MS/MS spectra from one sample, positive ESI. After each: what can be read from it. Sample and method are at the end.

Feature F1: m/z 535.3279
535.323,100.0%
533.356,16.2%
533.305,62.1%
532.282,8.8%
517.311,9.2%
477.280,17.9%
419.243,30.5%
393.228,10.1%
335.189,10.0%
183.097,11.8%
Formula: undetermined. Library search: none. Retention time: 269 s.

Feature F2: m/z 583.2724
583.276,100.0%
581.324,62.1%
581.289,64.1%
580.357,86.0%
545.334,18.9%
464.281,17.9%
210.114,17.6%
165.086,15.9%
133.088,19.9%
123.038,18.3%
Formula: undetermined. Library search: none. Retention time: 273 s.

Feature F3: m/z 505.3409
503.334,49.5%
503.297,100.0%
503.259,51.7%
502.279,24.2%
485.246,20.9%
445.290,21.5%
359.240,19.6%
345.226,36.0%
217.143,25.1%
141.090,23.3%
Formula: undetermined. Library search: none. Retention time: 274 s.

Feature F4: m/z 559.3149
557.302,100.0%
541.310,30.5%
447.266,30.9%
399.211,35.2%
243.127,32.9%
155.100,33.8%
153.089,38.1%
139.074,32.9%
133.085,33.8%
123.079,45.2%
Formula: undetermined. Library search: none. Retention time: 279 s.

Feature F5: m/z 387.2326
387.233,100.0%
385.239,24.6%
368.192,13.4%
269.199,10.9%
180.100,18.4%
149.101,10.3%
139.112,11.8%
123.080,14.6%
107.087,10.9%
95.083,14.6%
By mass alone: 139.112 C9H15O+. Formula: undetermined. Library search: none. Retention time: 283 s.

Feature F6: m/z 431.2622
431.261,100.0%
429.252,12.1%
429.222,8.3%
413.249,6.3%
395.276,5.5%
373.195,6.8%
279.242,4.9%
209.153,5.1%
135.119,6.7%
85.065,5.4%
Best ion formula, uncertain: C20H40NaO8+. Another ion of the same compound would help confirm this. Retention time: 284 s.

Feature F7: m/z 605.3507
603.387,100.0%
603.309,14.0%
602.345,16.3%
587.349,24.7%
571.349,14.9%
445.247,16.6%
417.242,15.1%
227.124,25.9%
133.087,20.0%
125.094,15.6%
Best ion formula, uncertain: C30H53O12+. This scan alone may not settle the call. Much of the strong signal is not assigned to this ion. Retention time: 287 s.

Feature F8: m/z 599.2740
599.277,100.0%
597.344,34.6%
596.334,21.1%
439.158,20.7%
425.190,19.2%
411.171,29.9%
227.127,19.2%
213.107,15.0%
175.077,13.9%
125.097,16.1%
Formula: undetermined. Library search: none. Retention time: 287 s.

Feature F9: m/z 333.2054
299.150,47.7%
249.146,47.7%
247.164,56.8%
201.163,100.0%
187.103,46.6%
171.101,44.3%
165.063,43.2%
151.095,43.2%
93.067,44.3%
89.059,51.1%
Neutral losses: C5H8O4 to 201.163. Formula: undetermined. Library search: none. Retention time: 291 s.

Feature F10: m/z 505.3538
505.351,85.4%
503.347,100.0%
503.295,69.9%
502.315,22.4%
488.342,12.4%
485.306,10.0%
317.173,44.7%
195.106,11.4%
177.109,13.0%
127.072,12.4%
Best ion formula, uncertain: C30H49O6+. This scan alone may not settle the call. Retention time: 296 s.

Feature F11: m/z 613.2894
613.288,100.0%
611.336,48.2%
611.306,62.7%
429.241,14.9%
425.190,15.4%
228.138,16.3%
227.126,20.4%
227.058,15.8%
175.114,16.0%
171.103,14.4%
Formula: undetermined. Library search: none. Retention time: 300 s.

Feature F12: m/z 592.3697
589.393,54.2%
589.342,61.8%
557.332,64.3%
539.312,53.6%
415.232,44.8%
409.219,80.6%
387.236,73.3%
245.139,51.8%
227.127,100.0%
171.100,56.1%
Ion formula C29H54NO11+; adduct and structure open. This scan alone may not settle the call. Retention time: 300 s.

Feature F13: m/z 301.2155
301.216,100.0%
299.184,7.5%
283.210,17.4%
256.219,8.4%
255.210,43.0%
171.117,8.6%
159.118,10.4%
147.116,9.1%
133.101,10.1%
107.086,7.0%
Ion formula C20H29O2+; adduct and structure open. Retention time: 302 s.

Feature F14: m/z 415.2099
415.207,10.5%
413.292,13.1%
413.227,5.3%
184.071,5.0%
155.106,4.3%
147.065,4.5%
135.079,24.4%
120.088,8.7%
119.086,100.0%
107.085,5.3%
Ion formula C24H31O6+; adduct and structure open. This scan alone may not settle the call. (p = 0.94). Retention time: 302 s.
Assigned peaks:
- 415.207 = C24H31O6+ (precursor)
- 155.106 = C9H15O2+
- 147.065 = C6H11O4+
- 119.086 = C9H11+
- 107.085 = C8H11+

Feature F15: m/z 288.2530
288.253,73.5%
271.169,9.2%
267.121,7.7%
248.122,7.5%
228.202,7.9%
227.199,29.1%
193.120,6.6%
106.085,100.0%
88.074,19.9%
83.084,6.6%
Ion formula C16H34NO3+; adduct and structure open. Retention time: 304 s.

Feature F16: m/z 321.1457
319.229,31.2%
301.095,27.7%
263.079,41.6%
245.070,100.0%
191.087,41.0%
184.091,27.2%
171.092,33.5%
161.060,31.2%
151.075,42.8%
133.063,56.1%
By mass alone: 151.075 C9H11O2+. Formula: undetermined. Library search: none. Retention time: 305 s.

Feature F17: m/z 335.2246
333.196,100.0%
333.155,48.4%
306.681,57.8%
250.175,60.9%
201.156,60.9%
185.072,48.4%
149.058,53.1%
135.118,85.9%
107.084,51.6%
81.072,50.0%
Formula: undetermined. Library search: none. Retention time: 307 s.

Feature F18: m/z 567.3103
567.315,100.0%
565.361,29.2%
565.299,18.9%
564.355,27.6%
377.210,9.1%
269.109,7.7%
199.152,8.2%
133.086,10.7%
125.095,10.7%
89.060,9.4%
By mass alone: 133.086 C6H13O3+, 89.060 C4H9O2+. Possible markers: 133.086 (polyethylene glycol unit), 89.060 (polyethylene glycol unit). Formula: undetermined. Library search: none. Retention time: 308 s.

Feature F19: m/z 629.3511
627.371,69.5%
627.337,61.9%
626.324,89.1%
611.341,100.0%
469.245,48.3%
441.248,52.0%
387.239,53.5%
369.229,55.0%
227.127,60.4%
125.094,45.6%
Neutral losses: H2O to 611.341. Formula: undetermined. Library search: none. Retention time: 308 s.

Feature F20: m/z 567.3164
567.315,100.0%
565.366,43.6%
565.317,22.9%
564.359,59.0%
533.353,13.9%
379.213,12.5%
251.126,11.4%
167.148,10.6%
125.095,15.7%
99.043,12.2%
Best ion formula, uncertain: C28H48NaO10+. This scan alone may not settle the call. Retention time: 308 s.

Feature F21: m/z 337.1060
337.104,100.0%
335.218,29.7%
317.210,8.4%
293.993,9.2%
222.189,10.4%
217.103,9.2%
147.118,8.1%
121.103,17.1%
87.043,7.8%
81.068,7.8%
Best ion formula, uncertain: C18H18NaO5+. This scan alone may not settle the call. Retention time: 313 s.

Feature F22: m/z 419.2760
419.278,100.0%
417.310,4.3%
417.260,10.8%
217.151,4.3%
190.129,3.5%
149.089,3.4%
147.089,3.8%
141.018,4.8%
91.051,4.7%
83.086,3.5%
By mass alone: 141.018 C6H5O4+. Formula: undetermined. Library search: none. Retention time: 313 s.

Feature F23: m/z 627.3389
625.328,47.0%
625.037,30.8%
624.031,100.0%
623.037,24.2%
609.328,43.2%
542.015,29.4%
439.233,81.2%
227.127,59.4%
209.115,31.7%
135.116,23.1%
Neutral losses: H2O to 609.328. By mass alone: 135.116 C10H15+. Formula: undetermined. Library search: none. Retention time: 314 s.

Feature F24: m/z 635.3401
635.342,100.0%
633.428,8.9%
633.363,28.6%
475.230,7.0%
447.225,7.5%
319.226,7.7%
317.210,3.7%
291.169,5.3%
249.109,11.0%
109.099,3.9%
Formula: undetermined. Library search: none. Retention time: 320 s.

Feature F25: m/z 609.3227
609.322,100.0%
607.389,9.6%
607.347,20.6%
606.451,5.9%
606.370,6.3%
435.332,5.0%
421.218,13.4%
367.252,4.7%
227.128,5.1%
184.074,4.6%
Best ion formula, uncertain: C30H50NaO11+. Another ion of the same compound would help confirm this. Retention time: 323 s.

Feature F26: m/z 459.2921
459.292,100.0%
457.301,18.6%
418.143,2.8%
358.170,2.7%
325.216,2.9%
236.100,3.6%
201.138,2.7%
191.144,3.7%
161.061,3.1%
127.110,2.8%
Formula: undetermined. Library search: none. Retention time: 327 s.

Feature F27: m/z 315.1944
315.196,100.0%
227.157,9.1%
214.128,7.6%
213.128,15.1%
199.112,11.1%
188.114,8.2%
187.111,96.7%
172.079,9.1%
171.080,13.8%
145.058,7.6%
Tentatively CC(C)c1ccc2c(c1)C(=O)CC1C(C)(C(=O)O)CCCC21C or a related isomer (C20H26O3, [M+H]+). (p = 0.58). Retention time: 328 s.
Assigned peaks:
- 315.196 = C20H27O3+ (precursor)
- 199.112 = C14H15O+
- 187.111 = C13H15O+
- 171.080 = C12H11O+
Candidates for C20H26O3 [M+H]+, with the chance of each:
- 43% CC(C)c1ccc2c(c1)C(=O)CC1C(C)(C(=O)O)CCCC21C
- 3% CC(C)c1ccc2c(c1)C(=O)C(O)C1C(C)(C=O)CCCC21C
- 54% none of these

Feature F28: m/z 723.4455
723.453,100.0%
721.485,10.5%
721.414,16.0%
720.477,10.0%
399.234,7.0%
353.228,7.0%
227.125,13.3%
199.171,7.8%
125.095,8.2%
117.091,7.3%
By mass alone: 117.091 C6H13O2+. Formula: undetermined. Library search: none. Retention time: 328 s.

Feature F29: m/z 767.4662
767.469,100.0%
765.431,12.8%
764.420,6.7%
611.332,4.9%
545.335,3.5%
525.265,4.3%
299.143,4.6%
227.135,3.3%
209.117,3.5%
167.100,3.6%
Formula: undetermined. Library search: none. Retention time: 329 s.

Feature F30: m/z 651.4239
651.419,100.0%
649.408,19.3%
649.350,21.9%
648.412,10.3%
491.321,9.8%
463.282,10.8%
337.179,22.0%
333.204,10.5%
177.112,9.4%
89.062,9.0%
Formula: undetermined. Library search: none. Retention time: 329 s.
